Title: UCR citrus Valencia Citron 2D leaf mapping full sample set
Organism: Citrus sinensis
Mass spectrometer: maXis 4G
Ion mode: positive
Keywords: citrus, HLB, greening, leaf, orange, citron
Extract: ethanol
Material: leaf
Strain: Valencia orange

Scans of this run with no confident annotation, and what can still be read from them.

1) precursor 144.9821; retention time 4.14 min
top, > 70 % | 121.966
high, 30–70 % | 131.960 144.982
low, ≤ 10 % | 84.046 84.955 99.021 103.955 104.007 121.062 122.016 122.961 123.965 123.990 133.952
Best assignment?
Likely inorganic or metal-containing ion.

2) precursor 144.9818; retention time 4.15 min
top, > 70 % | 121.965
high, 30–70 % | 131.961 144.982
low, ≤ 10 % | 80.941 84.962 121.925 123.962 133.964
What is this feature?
Likely inorganic or metal-containing ion.

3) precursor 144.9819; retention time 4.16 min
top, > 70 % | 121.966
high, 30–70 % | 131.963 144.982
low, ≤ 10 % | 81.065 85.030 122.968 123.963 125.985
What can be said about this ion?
Likely inorganic or metal-containing ion.

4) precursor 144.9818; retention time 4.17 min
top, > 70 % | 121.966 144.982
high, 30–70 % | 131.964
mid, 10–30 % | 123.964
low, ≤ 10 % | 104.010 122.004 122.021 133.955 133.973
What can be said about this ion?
Likely inorganic or metal-containing ion.

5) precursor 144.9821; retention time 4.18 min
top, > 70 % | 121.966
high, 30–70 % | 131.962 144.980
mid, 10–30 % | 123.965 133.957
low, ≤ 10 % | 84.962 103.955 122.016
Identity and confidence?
Likely inorganic or metal-containing ion.

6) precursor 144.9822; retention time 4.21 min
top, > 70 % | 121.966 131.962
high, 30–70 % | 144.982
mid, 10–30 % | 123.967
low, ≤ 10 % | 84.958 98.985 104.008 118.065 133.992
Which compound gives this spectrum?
Likely inorganic or metal-containing ion.

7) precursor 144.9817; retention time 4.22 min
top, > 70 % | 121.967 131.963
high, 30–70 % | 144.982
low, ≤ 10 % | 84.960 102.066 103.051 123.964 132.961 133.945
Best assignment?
Likely inorganic or metal-containing ion.

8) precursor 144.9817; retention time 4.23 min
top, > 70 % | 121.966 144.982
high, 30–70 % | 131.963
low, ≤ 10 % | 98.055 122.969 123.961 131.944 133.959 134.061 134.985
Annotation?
Likely inorganic or metal-containing ion.

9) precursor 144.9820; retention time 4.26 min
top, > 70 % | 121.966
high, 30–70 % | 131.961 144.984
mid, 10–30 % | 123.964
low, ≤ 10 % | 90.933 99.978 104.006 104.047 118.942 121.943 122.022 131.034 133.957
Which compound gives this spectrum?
Likely inorganic or metal-containing ion.

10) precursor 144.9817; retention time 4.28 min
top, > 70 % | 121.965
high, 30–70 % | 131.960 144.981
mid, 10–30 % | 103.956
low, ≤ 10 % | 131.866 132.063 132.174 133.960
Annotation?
Likely inorganic or metal-containing ion.

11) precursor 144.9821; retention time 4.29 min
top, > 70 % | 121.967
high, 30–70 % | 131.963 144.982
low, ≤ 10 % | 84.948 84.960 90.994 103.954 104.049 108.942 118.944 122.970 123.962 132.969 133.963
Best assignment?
Best ion formula, uncertain: C5H2N2NaS+. A better scan would help confirm this. Some main peaks are unassigned, so the spectrum may be mixed.

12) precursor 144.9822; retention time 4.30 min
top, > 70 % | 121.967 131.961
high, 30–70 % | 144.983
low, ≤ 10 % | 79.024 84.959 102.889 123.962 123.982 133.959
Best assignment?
Likely inorganic or metal-containing ion.

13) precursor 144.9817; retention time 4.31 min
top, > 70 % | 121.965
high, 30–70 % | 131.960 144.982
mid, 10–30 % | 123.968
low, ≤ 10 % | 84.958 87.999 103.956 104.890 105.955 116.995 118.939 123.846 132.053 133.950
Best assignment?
Likely inorganic or metal-containing ion.

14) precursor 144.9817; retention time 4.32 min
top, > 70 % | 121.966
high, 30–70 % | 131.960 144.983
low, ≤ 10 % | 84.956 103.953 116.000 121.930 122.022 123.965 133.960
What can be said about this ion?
Likely inorganic or metal-containing ion.

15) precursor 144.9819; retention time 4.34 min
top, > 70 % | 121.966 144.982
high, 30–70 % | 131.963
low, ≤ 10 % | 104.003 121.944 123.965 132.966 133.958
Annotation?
Likely inorganic or metal-containing ion.

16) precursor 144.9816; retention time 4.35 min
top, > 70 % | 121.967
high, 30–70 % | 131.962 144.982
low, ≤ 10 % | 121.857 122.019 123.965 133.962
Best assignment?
Likely inorganic or metal-containing ion.

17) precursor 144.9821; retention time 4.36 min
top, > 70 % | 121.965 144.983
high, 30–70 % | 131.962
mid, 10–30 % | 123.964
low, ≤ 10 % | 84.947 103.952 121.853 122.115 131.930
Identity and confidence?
Likely inorganic or metal-containing ion.

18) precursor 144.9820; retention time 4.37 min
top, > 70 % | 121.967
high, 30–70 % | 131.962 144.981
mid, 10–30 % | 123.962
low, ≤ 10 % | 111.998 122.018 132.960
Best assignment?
Likely inorganic or metal-containing ion.

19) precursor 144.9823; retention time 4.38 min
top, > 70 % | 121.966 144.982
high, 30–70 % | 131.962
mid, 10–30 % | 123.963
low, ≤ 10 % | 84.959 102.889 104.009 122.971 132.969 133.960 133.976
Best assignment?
Likely inorganic or metal-containing ion.

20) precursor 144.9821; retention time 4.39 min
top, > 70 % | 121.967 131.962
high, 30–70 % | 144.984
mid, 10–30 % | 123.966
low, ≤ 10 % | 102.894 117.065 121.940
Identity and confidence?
Likely inorganic or metal-containing ion.

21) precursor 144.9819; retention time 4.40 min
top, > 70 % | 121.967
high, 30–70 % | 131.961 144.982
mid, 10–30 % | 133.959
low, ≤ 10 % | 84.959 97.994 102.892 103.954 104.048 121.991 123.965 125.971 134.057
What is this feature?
Likely inorganic or metal-containing ion.

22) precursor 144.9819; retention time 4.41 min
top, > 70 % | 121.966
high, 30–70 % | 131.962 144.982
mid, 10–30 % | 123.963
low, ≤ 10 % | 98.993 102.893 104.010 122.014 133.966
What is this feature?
Likely inorganic or metal-containing ion.

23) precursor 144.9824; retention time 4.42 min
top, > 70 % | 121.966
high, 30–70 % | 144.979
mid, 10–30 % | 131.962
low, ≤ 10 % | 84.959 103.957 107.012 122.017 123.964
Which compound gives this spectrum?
Likely inorganic or metal-containing ion.

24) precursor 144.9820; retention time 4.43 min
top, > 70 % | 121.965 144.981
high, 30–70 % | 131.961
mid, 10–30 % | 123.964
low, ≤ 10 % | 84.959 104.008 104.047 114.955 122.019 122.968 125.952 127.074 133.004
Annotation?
Likely inorganic or metal-containing ion.

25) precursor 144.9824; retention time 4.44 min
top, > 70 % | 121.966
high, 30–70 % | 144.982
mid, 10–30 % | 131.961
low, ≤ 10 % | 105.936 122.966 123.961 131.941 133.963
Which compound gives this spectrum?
Likely inorganic or metal-containing ion.

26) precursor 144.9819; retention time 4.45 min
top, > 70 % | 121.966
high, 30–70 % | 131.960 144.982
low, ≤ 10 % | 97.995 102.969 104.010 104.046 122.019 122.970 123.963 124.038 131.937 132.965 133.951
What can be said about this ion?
Best ion formula, uncertain: C5H2N2NaS+. A better scan would help confirm this. Some main peaks are unassigned, so the spectrum may be mixed.

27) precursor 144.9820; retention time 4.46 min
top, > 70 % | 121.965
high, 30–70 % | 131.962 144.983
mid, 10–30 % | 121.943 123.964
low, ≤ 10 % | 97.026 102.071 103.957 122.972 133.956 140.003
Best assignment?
Likely inorganic or metal-containing ion.

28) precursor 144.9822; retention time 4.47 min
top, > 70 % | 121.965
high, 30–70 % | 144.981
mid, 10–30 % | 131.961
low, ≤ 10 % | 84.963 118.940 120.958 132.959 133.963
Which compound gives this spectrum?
Likely inorganic or metal-containing ion.

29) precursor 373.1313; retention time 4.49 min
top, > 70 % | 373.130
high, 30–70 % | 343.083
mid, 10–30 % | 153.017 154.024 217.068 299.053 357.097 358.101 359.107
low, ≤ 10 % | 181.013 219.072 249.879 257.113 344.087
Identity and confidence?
Composition C20H21O7+; not identified further. A better scan would help confirm this.
